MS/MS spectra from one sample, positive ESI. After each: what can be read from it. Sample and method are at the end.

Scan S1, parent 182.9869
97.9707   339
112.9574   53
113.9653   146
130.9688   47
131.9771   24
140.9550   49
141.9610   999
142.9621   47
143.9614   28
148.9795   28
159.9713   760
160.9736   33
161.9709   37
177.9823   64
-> Likely inorganic or metal-containing ion. Confidence 0.80. Retention time: 46 s.

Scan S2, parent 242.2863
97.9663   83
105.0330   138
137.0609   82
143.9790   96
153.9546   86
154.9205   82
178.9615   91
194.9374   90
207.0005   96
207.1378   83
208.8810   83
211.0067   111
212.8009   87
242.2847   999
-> Best ion formula, uncertain: C16H36N+. Retention time: 46 s.

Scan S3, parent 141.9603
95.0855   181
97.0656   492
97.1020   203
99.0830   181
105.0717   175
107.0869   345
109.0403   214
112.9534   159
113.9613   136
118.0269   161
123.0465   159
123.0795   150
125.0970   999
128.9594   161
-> Not annotated. Retention time: 48 s.

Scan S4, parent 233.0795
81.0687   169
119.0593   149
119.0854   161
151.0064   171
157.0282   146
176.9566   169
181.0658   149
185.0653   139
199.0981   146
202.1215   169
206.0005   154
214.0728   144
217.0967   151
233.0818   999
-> Best ion formula, uncertain: C11H14NaO4+. This scan alone may not settle the call. Some main peaks are unassigned, so the spectrum may be mixed. Retention time: 50 s.

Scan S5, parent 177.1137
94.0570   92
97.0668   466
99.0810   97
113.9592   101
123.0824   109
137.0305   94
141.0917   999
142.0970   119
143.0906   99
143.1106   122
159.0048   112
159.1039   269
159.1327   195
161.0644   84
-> Likely formula C8H16O4 ([M+H]+, ion C8H17O4+). This scan alone may not settle the call. Confidence 0.89. Retention time: 54 s.
Fragment ions: 159.1039 = C8H15O3+ (H2O lost); 141.0917 = C8H13O2+ (2 H2O lost); 123.0824 = C8H11O+ (3 H2O lost); 99.0810 = C6H11O+ (C2H6O3 lost); 97.0668 = C6H9O+ (C2H8O3 lost)

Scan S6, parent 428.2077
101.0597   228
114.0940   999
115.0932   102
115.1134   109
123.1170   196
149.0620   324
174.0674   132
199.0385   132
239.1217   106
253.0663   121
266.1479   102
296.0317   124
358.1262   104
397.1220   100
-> Low-mass fragments fit 114.0940 C6H12NO+. Retention time: 59 s.

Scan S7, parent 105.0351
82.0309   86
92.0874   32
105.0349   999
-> Best ion formula, uncertain: C7H5O+. May be an in-source fragment. Retention time: 60 s.

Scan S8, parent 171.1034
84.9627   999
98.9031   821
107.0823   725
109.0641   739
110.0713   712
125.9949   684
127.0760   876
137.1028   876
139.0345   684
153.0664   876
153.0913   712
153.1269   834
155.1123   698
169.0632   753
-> Best ion formula, uncertain: C9H15O3+. This scan alone may not settle the call. Retention time: 62 s.

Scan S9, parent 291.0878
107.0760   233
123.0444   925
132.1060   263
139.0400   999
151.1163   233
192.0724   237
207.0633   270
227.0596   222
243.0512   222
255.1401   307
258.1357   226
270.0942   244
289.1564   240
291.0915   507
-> Best ion formula, uncertain: C15H15O6+. Some main peaks are unassigned, so the spectrum may be mixed. Retention time: 63 s.

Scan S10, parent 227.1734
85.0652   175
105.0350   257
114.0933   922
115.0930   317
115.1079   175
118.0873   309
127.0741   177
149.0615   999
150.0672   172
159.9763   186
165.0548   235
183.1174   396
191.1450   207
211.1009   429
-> The ion at 114.0933 would be the monomer if this is a proton-bound dimer. Low-mass fragments fit 118.0873 C5H12NO2+. Retention time: 66 s.

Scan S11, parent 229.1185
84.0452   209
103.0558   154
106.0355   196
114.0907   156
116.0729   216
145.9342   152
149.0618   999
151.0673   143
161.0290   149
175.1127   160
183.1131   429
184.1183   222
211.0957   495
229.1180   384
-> Neutral losses: CH2O2 to 183.1131. Low-mass fragments fit 116.0729 C5H10NO2+. Retention time: 69 s.

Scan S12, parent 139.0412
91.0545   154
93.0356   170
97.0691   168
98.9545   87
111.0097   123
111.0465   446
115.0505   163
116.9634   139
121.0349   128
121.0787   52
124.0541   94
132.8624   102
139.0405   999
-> Best ion formula, uncertain: C7H7O3+. This scan alone may not settle the call. Retention time: 74 s.

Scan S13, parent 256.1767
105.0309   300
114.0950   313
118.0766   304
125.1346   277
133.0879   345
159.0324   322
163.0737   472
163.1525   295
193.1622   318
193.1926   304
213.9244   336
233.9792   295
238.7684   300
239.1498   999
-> Neutral losses: NH3 to 239.1498. Low-mass fragments fit 125.1346 C9H17+. Retention time: 78 s.

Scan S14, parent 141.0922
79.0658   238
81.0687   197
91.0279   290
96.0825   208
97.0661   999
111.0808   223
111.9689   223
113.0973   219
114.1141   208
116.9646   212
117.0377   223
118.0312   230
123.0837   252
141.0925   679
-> Best ion formula, uncertain: C8H13O2+. Retention time: 83 s.

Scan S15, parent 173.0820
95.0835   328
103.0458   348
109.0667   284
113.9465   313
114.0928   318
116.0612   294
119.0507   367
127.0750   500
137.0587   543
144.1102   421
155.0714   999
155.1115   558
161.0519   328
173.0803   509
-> Likely formula C8H12O4 ([M+H]+, ion C8H13O4+). Retention time: 92 s.

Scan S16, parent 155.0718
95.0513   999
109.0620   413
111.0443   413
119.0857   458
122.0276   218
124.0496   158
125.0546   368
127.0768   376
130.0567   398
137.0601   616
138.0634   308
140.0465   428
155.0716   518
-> Likely formula C8H10O3 ([M+H]+, ion C8H11O3+). Confidence 0.74. Retention time: 92 s.
Fragment ions: 155.0716 = C8H11O3+ (precursor); 137.0601 = C8H9O2+ (H2O lost); 127.0768 = C7H11O2+ (CO lost); 111.0443 = C6H7O2+ (C2H4O lost); 95.0513 = C6H7O+ (C2H4O2 lost)

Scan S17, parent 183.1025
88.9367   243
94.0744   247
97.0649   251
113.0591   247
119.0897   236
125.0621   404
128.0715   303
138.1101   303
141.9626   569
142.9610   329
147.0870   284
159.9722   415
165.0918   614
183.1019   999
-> Best ion formula, uncertain: C10H15O3+. Some main peaks are unassigned, so the spectrum may be mixed. Retention time: 92 s.

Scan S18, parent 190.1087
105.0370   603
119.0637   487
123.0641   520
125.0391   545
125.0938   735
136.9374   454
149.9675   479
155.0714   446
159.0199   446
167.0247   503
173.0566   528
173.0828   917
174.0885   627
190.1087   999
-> Best ion formula, uncertain: C8H16NO4+. Some main peaks are unassigned, so the spectrum may be mixed. Retention time: 98 s.

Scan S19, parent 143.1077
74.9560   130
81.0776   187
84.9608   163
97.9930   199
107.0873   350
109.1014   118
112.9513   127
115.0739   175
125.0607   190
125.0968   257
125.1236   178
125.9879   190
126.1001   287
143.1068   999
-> Ion formula C8H15O2+; adduct and structure open. Retention time: 99 s.

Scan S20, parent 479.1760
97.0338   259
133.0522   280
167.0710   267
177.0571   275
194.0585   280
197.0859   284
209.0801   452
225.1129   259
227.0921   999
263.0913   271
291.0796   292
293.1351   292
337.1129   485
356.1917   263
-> Best ion formula, uncertain: C20H31O13+. This scan alone may not settle the call. Retention time: 100 s.

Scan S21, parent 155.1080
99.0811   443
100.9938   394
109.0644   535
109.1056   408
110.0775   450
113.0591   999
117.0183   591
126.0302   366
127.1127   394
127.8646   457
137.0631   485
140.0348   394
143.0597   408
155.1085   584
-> Best ion formula, uncertain: C9H15O2+. Retention time: 100 s.

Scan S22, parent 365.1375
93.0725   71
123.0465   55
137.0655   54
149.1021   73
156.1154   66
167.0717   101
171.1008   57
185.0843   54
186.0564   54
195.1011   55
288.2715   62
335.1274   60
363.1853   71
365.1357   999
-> Best ion formula, uncertain: C20H22NaO5+. This ion alone may not settle the call. Retention time: 105 s.

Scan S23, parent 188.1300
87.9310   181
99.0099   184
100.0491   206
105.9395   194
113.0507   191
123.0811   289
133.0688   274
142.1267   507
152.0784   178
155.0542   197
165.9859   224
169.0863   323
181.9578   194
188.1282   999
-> Best ion formula, uncertain: C9H18NO3+. Some main peaks are unassigned, so the spectrum may be mixed. Retention time: 109 s.

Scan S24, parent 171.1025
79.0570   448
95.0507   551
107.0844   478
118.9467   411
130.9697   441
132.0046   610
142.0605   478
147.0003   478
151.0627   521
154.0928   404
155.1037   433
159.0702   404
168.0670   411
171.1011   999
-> Best ion formula, uncertain: C9H15O3+. This scan alone may not settle the call. Some main peaks are unassigned, so the spectrum may be mixed. Retention time: 110 s.

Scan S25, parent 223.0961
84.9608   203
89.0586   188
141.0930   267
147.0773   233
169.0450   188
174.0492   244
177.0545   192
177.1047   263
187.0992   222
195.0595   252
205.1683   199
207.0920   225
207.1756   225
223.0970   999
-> Best ion formula, uncertain: C10H16NaO4+. This ion alone may not settle the call. Retention time: 111 s.

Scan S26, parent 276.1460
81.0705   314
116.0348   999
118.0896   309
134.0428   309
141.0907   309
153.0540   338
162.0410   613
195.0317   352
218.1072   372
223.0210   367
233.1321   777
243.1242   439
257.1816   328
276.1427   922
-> Low-mass fragments fit 116.0348 C4H6NO3+. Retention time: 111 s.

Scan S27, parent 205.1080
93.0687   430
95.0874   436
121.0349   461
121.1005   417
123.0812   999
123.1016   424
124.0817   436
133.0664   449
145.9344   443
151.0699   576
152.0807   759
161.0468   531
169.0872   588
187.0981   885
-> Best ion formula, uncertain: C9H17O5+. Some main peaks are unassigned, so the spectrum may be mixed. Retention time: 113 s.

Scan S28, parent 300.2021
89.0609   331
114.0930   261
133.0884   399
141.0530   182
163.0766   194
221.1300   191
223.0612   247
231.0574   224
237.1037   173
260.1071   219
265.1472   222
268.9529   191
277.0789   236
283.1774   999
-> Neutral losses: NH3 to 283.1774. Low-mass fragments fit 89.0609 C4H9O2+. Often a marker: 89.0609 (polyethylene glycol unit); isomers are possible. Retention time: 116 s.

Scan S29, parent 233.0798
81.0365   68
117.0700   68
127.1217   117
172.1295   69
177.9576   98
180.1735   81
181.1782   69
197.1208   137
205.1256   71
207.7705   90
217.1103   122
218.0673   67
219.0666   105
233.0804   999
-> Best ion formula, uncertain: C11H14NaO4+. This ion alone may not settle the call. Retention time: 117 s.

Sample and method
Organism or sample type: Homo sapiens
MS platform: maXis
Preparation in this study: Swab samples, reversed-phase C18 column, positive ion mode LC-MS on a maXis qTOF instrument.
Study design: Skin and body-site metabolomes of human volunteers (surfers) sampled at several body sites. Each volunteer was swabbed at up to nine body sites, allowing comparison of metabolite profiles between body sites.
Material: skin swab, head
Method: C18 column, positive mode, maXis
Data set: Surferbiome Morocco
